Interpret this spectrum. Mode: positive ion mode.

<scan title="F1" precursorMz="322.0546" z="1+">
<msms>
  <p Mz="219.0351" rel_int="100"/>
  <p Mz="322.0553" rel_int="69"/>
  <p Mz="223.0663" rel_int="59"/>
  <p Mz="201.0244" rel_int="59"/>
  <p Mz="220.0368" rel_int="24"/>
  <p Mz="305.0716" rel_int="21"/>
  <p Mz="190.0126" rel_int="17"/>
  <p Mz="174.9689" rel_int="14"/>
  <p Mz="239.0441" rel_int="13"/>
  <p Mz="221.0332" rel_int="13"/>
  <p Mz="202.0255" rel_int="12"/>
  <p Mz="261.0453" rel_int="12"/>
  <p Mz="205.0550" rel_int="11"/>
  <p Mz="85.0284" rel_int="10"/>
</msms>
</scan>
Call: Mass differences fit C5H8O4 to 190.0126. By mass alone: 85.0284 C4H5O2+. Elutes at 0.3 min.

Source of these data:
Organism: Alternaria
Acquired on: Q Exactive
Extract: ethyl acetate
Method: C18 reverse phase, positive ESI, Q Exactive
Material: fungal culture extract
Time: 3 weeks
Study: Chemical and Genetic Fungal Diversity
